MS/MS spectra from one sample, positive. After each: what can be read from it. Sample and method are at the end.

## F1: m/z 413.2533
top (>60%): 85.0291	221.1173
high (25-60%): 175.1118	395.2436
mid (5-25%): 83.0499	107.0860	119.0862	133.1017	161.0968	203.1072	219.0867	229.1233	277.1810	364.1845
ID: C22H37O7+; most likely C22H36O7 as [M+H]+. No structure assigned. It comes off at 8.8 min.
Fragment ions: m/z 395.2436 C22H35O6+ (loss of H2O) | m/z 277.1810 C17H25O3+ (loss of C5H12O4) | m/z 221.1173 C13H17O3+ (loss of C9H20O4) | m/z 219.0867 C9H15O6+ (loss of C13H22O) | m/z 203.1072 C13H15O2+ | m/z 175.1118 C12H15O+ | m/z 161.0968 C11H13O+ | m/z 133.1017 C10H13+ | m/z 119.0862 C9H11+ | m/z 107.0860 C8H11+ | m/z 85.0291 C4H5O2+ | m/z 83.0499 C5H7O+

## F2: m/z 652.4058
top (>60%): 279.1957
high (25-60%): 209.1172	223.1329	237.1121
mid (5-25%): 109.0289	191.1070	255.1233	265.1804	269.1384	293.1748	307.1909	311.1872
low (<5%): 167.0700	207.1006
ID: Ion formula probably C35H58NO10+. It comes off at 10.8 min.
Fragment ions: m/z 311.1872 C17H27O5+ | m/z 307.1909 C18H27O4+ | m/z 279.1957 C17H27O3+ | m/z 269.1384 C14H21O5+ | m/z 265.1804 C16H25O3+ | m/z 255.1233 C13H19O5+ | m/z 237.1121 C13H17O4+ | m/z 223.1329 C13H19O3+ | m/z 209.1172 C12H17O3+ | m/z 191.1070 C12H15O2+ | m/z 167.0700 C9H11O3+ | m/z 109.0289 C6H5O2+

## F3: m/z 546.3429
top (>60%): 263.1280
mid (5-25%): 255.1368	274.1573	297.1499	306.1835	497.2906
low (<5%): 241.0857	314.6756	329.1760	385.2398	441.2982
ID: Ion formula probably C31H48NO7+. Another ion of the same compound would help confirm this. It comes off at 11.3 min.
Fragment ions: m/z 497.2906 C30H41O6+ (loss of CH7NO) | m/z 385.2398 C24H33O4+ (loss of C7H15NO3) | m/z 329.1760 C20H25O4+ | m/z 306.1835 C18H26O4+• | m/z 297.1499 C19H21O3+ | m/z 263.1280 C15H19O4+

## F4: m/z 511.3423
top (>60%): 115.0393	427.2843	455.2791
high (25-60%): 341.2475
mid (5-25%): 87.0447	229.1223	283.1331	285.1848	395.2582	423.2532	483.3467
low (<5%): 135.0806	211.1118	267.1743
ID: Ion formula C32H47O5+; adduct and structure open. It comes off at 11.7 min.

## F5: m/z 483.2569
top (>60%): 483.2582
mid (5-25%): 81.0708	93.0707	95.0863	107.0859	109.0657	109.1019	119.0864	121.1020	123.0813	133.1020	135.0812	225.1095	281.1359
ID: Ion formula C23H40NaO9+; adduct and structure open. Another ion of the same compound would help confirm this. It comes off at 10.0 min.
Fragment ions: m/z 483.2582 C23H40NaO9+ (precursor) | m/z 135.0812 C9H11O+ | m/z 133.1020 C10H13+ | m/z 123.0813 C8H11O+ | m/z 121.1020 C9H13+ | m/z 119.0864 C9H11+ | m/z 109.1019 C8H13+ | m/z 109.0657 C7H9O+ | m/z 107.0859 C8H11+ | m/z 95.0863 C7H11+ | m/z 93.0707 C7H9+ | m/z 81.0708 C6H9+

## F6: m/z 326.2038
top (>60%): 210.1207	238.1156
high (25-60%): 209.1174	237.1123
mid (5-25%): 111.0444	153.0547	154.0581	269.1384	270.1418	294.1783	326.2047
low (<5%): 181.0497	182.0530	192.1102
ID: Mass differences fit C4H8 to 270.1418. Fragments with one fitting formula: 111.0444 C6H7O2+. It comes off at 10.1 min.

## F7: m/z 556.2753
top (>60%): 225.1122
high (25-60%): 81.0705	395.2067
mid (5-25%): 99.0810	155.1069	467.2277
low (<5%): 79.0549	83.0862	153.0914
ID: C27H42NO11+; most likely C27H38O11 as [M+NH4]+. No structure assigned. Likely class: Carboxylic acids and derivatives. It comes off at 10.4 min.
Ranked candidates for C27H38O11 [M+NH4]+: C=CC(=O)OCC(CC)(COCCC(=O)OCC(CC)(COC(=O)C=C)COC(=O)C=C)COC(=O)C=C 0.46 | C=CC(=O)OCCC(=O)OCC(CC)(COCC(CC)(COC(=O)C=C)COC(=O)C=C)COC(=O)C=C (in silico) 0.04 | other 0.50
Fragment ions: m/z 395.2067 C21H31O7+ (loss of C6H11NO4) | m/z 225.1122 C12H17O4+ | m/z 155.1069 C9H15O2+ | m/z 153.0914 C9H13O2+ | m/z 99.0810 C6H11O+ | m/z 83.0862 C6H11+ | m/z 81.0705 C6H9+ | m/z 79.0549 C6H7+

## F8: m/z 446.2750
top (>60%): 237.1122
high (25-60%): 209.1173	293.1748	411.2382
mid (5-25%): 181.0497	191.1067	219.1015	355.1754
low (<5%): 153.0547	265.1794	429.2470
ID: C22H40NO8+; most likely C22H36O8 as [M+NH4]+. No structure assigned. It comes off at 8.2 min.
Fragment ions: m/z 411.2382 C22H35O7+ (loss of H2O + NH3) | m/z 237.1122 C13H17O4+ | m/z 219.1015 C13H15O3+ | m/z 209.1173 C12H17O3+ | m/z 191.1067 C12H15O2+ | m/z 181.0497 C9H9O4+ | m/z 153.0547 C8H9O3+

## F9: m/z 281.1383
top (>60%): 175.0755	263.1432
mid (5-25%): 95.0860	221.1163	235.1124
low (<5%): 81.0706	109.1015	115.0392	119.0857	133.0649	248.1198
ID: C15H21O5+; most likely C15H20O5 as [M+H]+. No structure assigned. It comes off at 10.3 min.

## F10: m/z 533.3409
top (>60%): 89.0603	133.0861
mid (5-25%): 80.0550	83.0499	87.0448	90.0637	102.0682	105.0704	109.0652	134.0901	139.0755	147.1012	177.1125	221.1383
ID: Fragments with one fitting formula: 133.0861 C6H13O3+, 109.0652 C7H9O+, 105.0704 C8H9+, 89.0603 C4H9O2+, 87.0448 C4H7O2+, 83.0499 C5H7O+. It comes off at 5.7 min.

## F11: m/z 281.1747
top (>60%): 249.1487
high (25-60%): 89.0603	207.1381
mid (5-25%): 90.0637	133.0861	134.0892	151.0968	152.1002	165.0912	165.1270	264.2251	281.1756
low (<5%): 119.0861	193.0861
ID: C16H25O4+; most likely C16H24O4 as [M+H]+. No structure assigned. It comes off at 9.5 min.
Fragment ions: m/z 281.1756 C16H25O4+ (precursor) | m/z 249.1487 C15H21O3+ (loss of CH4O) | m/z 207.1381 C13H19O2+ (loss of C3H6O2) | m/z 193.0861 C11H13O3+ (loss of C5H12O) | m/z 165.1270 C11H17O+ (loss of C5H8O3) | m/z 165.0912 C10H13O2+ (loss of C6H12O2) | m/z 151.0968 C6H15O4+ (loss of C10H10) | m/z 119.0861 C9H11+ (loss of C7H14O4)

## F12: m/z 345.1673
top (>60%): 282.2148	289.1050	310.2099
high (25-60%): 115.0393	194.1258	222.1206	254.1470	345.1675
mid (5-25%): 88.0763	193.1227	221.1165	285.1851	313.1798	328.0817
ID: Ion formula probably C18H26NaO5+. It comes off at 10.2 min.

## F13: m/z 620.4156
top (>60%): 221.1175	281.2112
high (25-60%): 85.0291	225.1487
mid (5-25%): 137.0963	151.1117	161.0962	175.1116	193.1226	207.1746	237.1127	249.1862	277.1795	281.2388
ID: Ion formula probably C35H58NO8+. It comes off at 10.9 min.
Fragment ions: m/z 281.2112 C17H29O3+ | m/z 249.1862 C16H25O2+ | m/z 237.1127 C13H17O4+ | m/z 225.1487 C13H21O3+ | m/z 221.1175 C13H17O3+ | m/z 207.1746 C14H23O+ | m/z 193.1226 C12H17O2+ | m/z 175.1116 C12H15O+ | m/z 161.0962 C11H13O+ | m/z 151.1117 C10H15O+ | m/z 137.0963 C9H13O+ | m/z 85.0291 C4H5O2+

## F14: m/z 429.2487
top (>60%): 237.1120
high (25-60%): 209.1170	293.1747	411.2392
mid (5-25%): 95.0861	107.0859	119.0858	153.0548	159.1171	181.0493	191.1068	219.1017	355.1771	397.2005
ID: C22H37O8+; most likely C22H36O8 as [M+H]+. No structure assigned. It comes off at 10.2 min.

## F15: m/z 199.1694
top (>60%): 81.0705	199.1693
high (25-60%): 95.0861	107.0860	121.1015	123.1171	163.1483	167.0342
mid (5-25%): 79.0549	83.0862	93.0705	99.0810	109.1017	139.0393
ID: C12H23O2+; most likely C12H22O2 as [M+H]+. No structure assigned. It comes off at 8.7 min.
Fragment ions: m/z 199.1693 C12H23O2+ (precursor) | m/z 163.1483 C12H19+ (loss of 2 H2O) | m/z 123.1171 C9H15+ (loss of C3H8O2) | m/z 121.1015 C9H13+ (loss of C3H10O2) | m/z 109.1017 C8H13+ (loss of C4H10O2) | m/z 107.0860 C8H11+ (loss of C4H12O2) | m/z 99.0810 C6H11O+ (loss of C6H12O) | m/z 95.0861 C7H11+ (loss of C5H12O2) | m/z 93.0705 C7H9+ (loss of C5H14O2) | m/z 83.0862 C6H11+ (loss of C6H12O2) | m/z 81.0705 C6H9+ (loss of C6H14O2) | m/z 79.0549 C6H7+ (loss of C6H16O2)

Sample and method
Source given for the study: environmental samples
Mass spectrometer: Q Exactive
Study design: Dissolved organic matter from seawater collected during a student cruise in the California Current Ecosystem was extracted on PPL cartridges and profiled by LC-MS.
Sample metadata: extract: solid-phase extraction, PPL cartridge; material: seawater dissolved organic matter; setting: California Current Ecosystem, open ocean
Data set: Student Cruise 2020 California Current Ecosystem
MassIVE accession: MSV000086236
